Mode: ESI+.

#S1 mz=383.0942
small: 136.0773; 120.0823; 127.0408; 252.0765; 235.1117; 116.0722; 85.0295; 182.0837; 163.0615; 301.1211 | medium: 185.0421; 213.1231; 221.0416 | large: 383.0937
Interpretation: Mass differences fit C6H10O5 to 221.0416. RT = 1.1 min

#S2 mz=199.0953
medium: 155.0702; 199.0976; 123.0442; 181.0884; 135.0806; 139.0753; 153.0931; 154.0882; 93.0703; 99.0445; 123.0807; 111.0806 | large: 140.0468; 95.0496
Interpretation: Likely formula C10H14O4 ([M+H]+, ion C10H15O4+). This scan alone may not settle the call. (p = 0.72). RT = 1.1 min.
Peak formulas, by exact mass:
- 199.0976 = C10H15O4+ (precursor)
- 155.0702 = C8H11O3+ (C2H4O lost)
- 140.0468 = C7H8O3+•
- 139.0753 = C8H11O2+ (C2H4O2 lost)
- 135.0806 = C9H11O+ (CH2O2 + H2O lost)
- 123.0807 = C8H11O+ (C2H4O3 lost)
- 123.0442 = C7H7O2+ (C3H8O2 lost)
- 111.0806 = C7H11O+ (C3H4O3 lost)
- 99.0445 = C5H7O2+ (C5H8O2 lost)
- 95.0496 = C6H7O+ (C4H8O3 lost)
- 93.0703 = C7H9+ (C3H6O4 lost)

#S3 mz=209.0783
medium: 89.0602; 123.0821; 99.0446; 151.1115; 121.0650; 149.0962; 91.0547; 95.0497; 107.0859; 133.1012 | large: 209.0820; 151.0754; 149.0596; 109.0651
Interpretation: Fragments with one fitting formula: 109.0651 C7H9O+, 107.0859 C8H11+, 99.0446 C5H7O2+, 95.0497 C6H7O+, 89.0602 C4H9O2+. Often a marker: 89.0602 (polyethylene glycol unit); isomers are possible. RT = 1.1 min

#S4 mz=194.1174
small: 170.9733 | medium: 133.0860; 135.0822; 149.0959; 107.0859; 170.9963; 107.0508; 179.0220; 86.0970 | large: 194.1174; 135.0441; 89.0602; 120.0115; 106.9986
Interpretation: Likely formula C11H15NO2 ([M+H]+, ion C11H16NO2+). RT = 1.2 min

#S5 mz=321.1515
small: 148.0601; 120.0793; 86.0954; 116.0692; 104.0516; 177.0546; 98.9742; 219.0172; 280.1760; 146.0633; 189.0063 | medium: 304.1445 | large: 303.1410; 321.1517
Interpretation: Mass differences fit H2O to 303.1410. RT = 1.2 min

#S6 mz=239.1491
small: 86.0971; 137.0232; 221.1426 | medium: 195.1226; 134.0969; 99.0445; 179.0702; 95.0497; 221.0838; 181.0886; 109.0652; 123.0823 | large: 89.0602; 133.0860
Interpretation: Tentatively pentaethylene glycol, OCCOCCOCCOCCOCCO or a related isomer (C10H22O6, [M+H]+). (p = 0.58). RT = 1.2 min.
Structure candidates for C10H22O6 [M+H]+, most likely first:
- pentaethylene glycol, OCCOCCOCCOCCOCCO: 0.43
- none of these: 0.57
Peak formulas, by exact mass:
- 195.1226 = C8H19O5+ (C2H4O lost)
- 133.0860 = C6H13O3+ (C4H10O3 lost)
- 109.0652 = C7H9O+ (C3H14O5 lost)
- 99.0445 = C5H7O2+ (C5H16O4 lost)
- 95.0497 = C6H7O+ (C4H16O5 lost)
- 89.0602 = C4H9O2+ (C6H14O4 lost)

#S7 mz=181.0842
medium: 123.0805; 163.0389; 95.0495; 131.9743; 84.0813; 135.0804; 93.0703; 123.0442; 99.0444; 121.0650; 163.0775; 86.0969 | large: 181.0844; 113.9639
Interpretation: Fragments with one fitting formula: 123.0805 C8H11O+, 123.0442 C7H7O2+, 121.0650 C8H9O+, 99.0444 C5H7O2+. RT = 1.2 min

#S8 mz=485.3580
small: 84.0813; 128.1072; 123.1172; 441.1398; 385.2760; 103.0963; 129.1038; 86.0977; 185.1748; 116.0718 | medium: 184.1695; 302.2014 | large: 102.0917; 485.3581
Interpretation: [M+H]+ of C26H48N2O6, probably CC1(C)CC(OC(=O)CCC(=O)OC2CC(C)(C)N(CCO)C(C)(C)C2)CC(C)(C)N1CCO. (p = 0.70). RT = 1.2 min.
Structure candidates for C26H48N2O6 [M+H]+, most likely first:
- CC1(C)CC(OC(=O)CCC(=O)OC2CC(C)(C)N(CCO)C(C)(C)C2)CC(C)(C)N1CCO: 0.70
- CCON1C(C)(C)CC(OC(=O)CCC(=O)OC2CC(C)(C)N(OCC)C(C)(C)C2)CC1(C)C: 0.04
- none of these: 0.26
Peak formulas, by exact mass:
- 485.3581 = C26H49N2O6+ (precursor)
- 385.2760 = C25H37O3+ (CH12N2O3 lost)
- 184.1695 = C11H22NO+ (*C1CC(C)(C)N(CCO)C(C)(C)C1)
- 128.1072 = C7H14NO+
- 123.1172 = C9H15+
- 102.0917 = C5H12NO+
- 84.0813 = C5H10N+ tetrahydropyridinium (piperidine type)

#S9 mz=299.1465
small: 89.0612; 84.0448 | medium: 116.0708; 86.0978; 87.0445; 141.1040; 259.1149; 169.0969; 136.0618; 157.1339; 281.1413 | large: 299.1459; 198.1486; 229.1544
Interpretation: Formula candidates: C11H19N6O4+ 0.13. Fragments with one fitting formula: 157.1339 C8H17N2O+, 116.0708 C5H10NO2+, 87.0445 C4H7O2+, 84.0448 C4H6NO+. RT = 1.2 min

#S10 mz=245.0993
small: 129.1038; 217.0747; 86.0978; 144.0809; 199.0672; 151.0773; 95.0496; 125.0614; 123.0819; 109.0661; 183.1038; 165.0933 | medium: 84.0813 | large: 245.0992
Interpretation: Fragments with one fitting formula: 95.0496 C6H7O+. RT = 1.2 min

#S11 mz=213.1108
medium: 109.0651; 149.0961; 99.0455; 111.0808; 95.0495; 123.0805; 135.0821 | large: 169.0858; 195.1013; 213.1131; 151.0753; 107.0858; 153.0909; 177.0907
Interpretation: Mass differences fit H2O to 195.1013, 2 H2O to 177.0907, C2H4O2 to 153.0909, CH2O2 + H2O to 149.0961. Fragments with one fitting formula: 123.0805 C8H11O+, 111.0808 C7H11O+, 109.0651 C7H9O+, 107.0858 C8H11+, 95.0495 C6H7O+. RT = 1.3 min

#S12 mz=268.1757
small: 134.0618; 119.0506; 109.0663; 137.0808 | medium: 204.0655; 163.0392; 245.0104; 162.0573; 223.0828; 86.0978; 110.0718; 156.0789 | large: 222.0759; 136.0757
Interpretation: Ion formula probably C11H26NO6+. This scan alone may not settle the call. Some main peaks are unassigned, so the spectrum may be mixed. RT = 1.3 min

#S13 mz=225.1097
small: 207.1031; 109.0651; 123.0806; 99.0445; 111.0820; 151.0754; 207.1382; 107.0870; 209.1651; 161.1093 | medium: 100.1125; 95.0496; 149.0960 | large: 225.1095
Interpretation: Fragments with one fitting formula: 99.0445 C5H7O2+. RT = 1.3 min

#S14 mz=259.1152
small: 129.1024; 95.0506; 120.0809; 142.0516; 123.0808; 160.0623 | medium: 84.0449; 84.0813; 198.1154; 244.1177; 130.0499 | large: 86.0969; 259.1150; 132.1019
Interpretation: Formula candidates: C8H15N6O4+ 0.18. Fragments with one fitting formula: 129.1024 C6H13N2O+, 120.0809 C8H10N+, 86.0969 C5H12N+, 84.0813 C5H10N+, 84.0449 C4H6NO+. Often a marker: 86.0969 (leucine or isoleucine immonium), 84.0813 (lysine or pipecolate immonium), 84.0449 (glutamate or glutamine fragment); isomers are possible. RT = 1.3 min

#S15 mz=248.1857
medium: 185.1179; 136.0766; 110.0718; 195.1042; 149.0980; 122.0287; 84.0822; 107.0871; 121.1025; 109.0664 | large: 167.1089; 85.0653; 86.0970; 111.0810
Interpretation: Ion formula probably C12H26NO4+. RT = 1.3 min

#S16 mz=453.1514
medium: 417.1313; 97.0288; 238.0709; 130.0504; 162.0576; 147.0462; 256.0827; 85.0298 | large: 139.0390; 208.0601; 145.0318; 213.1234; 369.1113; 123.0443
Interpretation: Mass differences fit 2 H2O to 417.1313. Fragments with one fitting formula: 130.0504 C5H8NO3+, 123.0443 C7H7O2+, 97.0288 C5H5O2+. RT = 1.3 min

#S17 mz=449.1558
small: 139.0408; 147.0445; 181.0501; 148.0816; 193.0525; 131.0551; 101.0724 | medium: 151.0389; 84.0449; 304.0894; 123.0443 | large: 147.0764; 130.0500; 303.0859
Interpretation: Likely formula C21H24N2O9 ([M+H]+, ion C21H25N2O9+). (p = 0.88). RT = 1.3 min.
Structure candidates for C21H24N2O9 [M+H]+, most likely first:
- NC(=O)CCC(NCc1c(O)cc(O)c2c1OC(c1ccc(O)c(O)c1)C(O)C2)C(=O)O (in silico): 0.15
- none of these: 0.85
Peak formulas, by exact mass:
- 303.0859 = C16H15O6+ (C5H10N2O3 lost)
- 181.0501 = C9H9O4+
- 151.0389 = C8H7O3+
- 147.0764 = C5H11N2O3+
- 147.0445 = C9H7O2+
- 130.0500 = C5H8NO3+
- 123.0443 = C7H7O2+
- 84.0449 = C4H6NO+

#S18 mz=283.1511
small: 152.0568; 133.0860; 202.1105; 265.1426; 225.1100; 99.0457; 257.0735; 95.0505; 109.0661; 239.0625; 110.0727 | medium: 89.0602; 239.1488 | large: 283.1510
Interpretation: Fragments with one fitting formula: 133.0860 C6H13O3+, 89.0602 C4H9O2+. Often a marker: 133.0860 (polyethylene glycol unit), 89.0602 (polyethylene glycol unit); isomers are possible. RT = 1.4 min

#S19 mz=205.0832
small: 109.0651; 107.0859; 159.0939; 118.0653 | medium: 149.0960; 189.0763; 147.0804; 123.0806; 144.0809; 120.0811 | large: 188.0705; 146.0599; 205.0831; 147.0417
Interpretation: Fragments with one fitting formula: 123.0806 C8H11O+, 109.0651 C7H9O+, 107.0859 C8H11+. RT = 1.4 min

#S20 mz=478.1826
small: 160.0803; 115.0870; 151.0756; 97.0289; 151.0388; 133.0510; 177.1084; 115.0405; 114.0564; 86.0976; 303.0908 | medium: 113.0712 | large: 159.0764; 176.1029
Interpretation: Fragments with one fitting formula: 159.0764 C6H11N2O3+, 115.0870 C5H11N2O+, 113.0712 C5H9N2O+, 97.0289 C5H5O2+. RT = 1.4 min

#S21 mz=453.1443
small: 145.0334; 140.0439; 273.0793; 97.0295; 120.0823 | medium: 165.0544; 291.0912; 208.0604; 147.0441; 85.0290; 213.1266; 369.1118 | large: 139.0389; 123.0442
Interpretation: Mass differences fit C6H10O5 to 291.0912. Fragments with one fitting formula: 123.0442 C7H7O2+, 85.0290 C4H5O2+. RT = 1.4 min

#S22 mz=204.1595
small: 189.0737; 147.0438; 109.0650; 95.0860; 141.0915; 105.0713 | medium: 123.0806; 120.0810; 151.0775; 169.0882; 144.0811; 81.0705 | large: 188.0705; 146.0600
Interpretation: Ion formula C10H22NO3+; adduct and structure open. This scan alone may not settle the call. Some main peaks are unassigned, so the spectrum may be mixed. RT = 1.4 min

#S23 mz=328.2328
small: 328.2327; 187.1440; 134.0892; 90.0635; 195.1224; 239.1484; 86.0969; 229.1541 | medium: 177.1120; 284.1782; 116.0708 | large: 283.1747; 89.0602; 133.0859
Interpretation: Tentatively CCOCCOCCOCCOCCOCCOCCO (C14H30O7, [M+NH4]+). Likely class: Organooxygen compounds. (p = 0.61). RT = 1.5 min.
Structure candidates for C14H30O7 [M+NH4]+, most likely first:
- CCOCCOCCOCCOCCOCCOCCO: 0.61
- none of these: 0.39
Peak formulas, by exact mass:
- 328.2327 = C14H34NO7+ (precursor)
- 283.1747 = C12H27O7+ (C2H7N lost)
- 239.1484 = C10H23O6+ (C4H11NO lost)
- 195.1224 = C8H19O5+ (C6H15NO2 lost)
- 177.1120 = C8H17O4+ (C6H17NO3 lost)
- 133.0859 = C6H13O3+ (C8H21NO4 lost)
- 89.0602 = C4H9O2+

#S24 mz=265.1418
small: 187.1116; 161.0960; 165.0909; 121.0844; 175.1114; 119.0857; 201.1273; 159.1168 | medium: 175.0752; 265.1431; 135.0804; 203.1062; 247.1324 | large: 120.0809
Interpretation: Mass differences fit H2O to 247.1324. Fragments with one fitting formula: 159.1168 C12H15+, 120.0809 C8H10N+, 119.0857 C9H11+. Often a marker: 120.0809 (phenylalanine immonium); isomers are possible. RT = 1.5 min

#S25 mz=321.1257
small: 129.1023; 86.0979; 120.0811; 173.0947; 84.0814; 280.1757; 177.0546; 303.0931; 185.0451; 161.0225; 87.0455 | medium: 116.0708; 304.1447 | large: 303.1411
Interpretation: Fragments with one fitting formula: 129.1023 C6H13N2O+, 120.0811 C8H10N+, 116.0708 C5H10NO2+, 84.0814 C5H10N+. RT = 1.5 min

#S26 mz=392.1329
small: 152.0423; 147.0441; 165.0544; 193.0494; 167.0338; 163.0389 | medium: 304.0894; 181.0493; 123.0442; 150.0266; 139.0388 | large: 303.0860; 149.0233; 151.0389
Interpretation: Likely formula C19H18O8 ([M+NH4]+, ion C19H22NO8+). (p = 0.89). RT = 1.5 min.
Peak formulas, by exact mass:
- 303.0860 = C16H15O6+ (C3H7NO2 lost)
- 193.0494 = C10H9O4+ (C9H13NO4 lost)
- 181.0493 = C9H9O4+
- 167.0338 = C8H7O4+
- 165.0544 = C9H9O3+
- 163.0389 = C9H7O3+
- 151.0389 = C8H7O3+
- 149.0233 = C8H5O3+
- 147.0441 = C9H7O2+
- 139.0388 = C7H7O3+
- 123.0442 = C7H7O2+

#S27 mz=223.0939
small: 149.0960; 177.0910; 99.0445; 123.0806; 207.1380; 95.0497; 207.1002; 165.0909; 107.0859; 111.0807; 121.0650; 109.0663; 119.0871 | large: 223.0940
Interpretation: Fragments with one fitting formula: 123.0806 C8H11O+, 111.0807 C7H11O+, 107.0859 C8H11+, 99.0445 C5H7O2+, 95.0497 C6H7O+. RT = 1.6 min

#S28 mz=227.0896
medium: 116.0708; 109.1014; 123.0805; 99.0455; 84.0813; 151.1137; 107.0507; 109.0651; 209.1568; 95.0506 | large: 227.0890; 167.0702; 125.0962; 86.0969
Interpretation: Fragments with one fitting formula: 125.0962 C8H13O+, 123.0805 C8H11O+, 116.0708 C5H10NO2+, 84.0813 C5H10N+. Often a marker: 84.0813 (lysine or pipecolate immonium); isomers are possible. RT = 1.6 min

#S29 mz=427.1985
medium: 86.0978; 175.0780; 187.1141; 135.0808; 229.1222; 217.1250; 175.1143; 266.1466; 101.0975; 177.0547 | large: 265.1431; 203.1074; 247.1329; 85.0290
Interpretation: Fragments with one fitting formula: 135.0808 C9H11O+, 85.0290 C4H5O2+. RT = 1.6 min

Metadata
Source given for the study: environmental samples
Acquired on: Q-Exactive
Preparation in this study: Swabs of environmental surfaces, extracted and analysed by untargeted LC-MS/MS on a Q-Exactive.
Material: environmental swab
Setting: human habitat
Project: MS Human Habitat Group 2
MassIVE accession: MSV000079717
